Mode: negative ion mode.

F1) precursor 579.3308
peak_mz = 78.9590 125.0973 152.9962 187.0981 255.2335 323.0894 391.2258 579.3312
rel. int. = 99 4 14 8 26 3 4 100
ion = [O3P-] [C8H13O-] [C3H6O5P-] [C9H15O4-] [C16H31O2-] - [C19H36O6P-] [C28H52O10P- precursor]
Call: Probably PA 25:1;O2, C28H53O10P, as [M-H]-.

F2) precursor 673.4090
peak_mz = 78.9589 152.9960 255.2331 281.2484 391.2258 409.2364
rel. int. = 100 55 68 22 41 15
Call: Ranked ion formulas (unconfirmed): C35H62O10P- (score 0.85, explains 100%). Assuming C35H62O10P-: fragments: 409.2364 C19H38O7P-, 391.2258 C19H36O6P-, 281.2484 C18H33O2-, 255.2331 C16H31O2-, 152.9960 C3H6O5P-, 78.9589 O3P-.

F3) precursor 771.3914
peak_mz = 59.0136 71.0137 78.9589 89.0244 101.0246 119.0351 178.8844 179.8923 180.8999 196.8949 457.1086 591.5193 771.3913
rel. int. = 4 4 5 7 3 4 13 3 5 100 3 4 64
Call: The ion is C35H64O16P-. This ion alone may not settle the call. Some main peaks are unassigned, so the spectrum may be mixed.

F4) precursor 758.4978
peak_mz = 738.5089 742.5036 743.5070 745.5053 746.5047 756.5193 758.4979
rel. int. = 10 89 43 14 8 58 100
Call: Tentative composition C40H73NO10P-.

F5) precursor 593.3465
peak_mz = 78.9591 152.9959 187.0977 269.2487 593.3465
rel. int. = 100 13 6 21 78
ion = [O3P-] [C3H6O5P-] [C9H15O4-] [C17H33O2-] [C29H54O10P- precursor]
Call: A weak lead: PA 26:1;O2, C29H55O10P, [M-H]-.

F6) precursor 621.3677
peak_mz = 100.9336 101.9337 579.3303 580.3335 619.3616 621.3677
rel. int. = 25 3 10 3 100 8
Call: A weak lead: PA 28:2;O2, C31H57O10P, [M-H]-. What was isolated is the M+2 isotope of that ion.

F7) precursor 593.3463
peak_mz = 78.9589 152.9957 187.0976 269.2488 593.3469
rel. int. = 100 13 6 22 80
ion = [O3P-] [C3H6O5P-] [C9H15O4-] [C17H33O2-] [C29H54O10P- precursor]
Call: A weak lead: PA 26:1;O2, C29H55O10P, [M-H]-.

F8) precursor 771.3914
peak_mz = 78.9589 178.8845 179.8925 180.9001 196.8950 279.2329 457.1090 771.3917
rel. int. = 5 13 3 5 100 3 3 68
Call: The ion is C35H64O16P-. This ion alone may not settle the call. Some main peaks are unassigned, so the spectrum may be mixed.

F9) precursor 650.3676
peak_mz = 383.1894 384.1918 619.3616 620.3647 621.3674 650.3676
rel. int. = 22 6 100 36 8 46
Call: The ion is C31H57NO11P-. A better scan would help confirm this.

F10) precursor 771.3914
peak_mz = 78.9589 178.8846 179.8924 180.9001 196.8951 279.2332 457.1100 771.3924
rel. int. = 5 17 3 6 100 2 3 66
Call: The ion is C35H64O16P-. This ion alone may not settle the call. Some main peaks are unassigned, so the spectrum may be mixed.

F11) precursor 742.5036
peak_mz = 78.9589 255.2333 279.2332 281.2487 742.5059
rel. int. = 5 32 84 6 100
ion = [O3P-] [C16H31O2-] [C18H31O2-] [C18H33O2-] [C40H73NO9P- precursor]
Call: C40H73NO9P-; most likely C40H74NO9P as [M-H]-. No structure assigned.
Candidates for C40H74NO9P [M-H]-, with the chance of each: CCCCCC=CCC=CCCCCCCCC(=O)OC(COC(=O)CCCCCCCCCCCCCCC)COP(=O)(O)OCCNC=O (in silico) (0.06); CCCCCC=CCC=CCCCCCCCC(=O)OC(COC(=O)CCCCCCCCCCCCCCC)COP(=O)(O)OCC(N)C=O (in silico) (0.03); something else (0.91)

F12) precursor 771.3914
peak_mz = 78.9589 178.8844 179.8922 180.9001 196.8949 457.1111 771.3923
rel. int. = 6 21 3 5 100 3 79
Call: The ion is C35H64O16P-. This ion alone may not settle the call. Some main peaks are unassigned, so the spectrum may be mixed.

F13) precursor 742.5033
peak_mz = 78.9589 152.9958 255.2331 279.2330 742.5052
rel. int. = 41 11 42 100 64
ion = [O3P-] [C3H6O5P-] [C16H31O2-] [C18H31O2-] [C40H73NO9P- precursor]
Call: C40H73NO9P-; most likely C40H74NO9P as [M-H]-. No structure assigned. Likely class: Glycerophospholipids.
Candidates for C40H74NO9P [M-H]-, with the chance of each: CCCCCC=CCC=CCCCCCCCC(=O)OC(COC(=O)CCCCCCCCCCCCCCC)COP(=O)(O)OCCNC=O (in silico) (0.06); CCCCCC=CCC=CCCCCCCCC(=O)OC(COC(=O)CCCCCCCCCCCCCCC)COP(=O)(O)OCC(N)C=O (in silico) (0.03); something else (0.91)

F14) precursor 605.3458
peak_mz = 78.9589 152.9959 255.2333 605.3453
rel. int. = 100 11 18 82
ion = [O3P-] [C3H6O5P-] [C16H31O2-] [C30H54O10P- precursor]
Call: A weak lead: PA 27:2;O2, C30H55O10P, [M-H]-.

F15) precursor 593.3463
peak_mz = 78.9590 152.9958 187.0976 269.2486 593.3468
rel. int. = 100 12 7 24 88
ion = [O3P-] [C3H6O5P-] [C9H15O4-] [C17H33O2-] [C29H54O10P- precursor]
Call: A weak lead: PA 26:1;O2, C29H55O10P, [M-H]-.
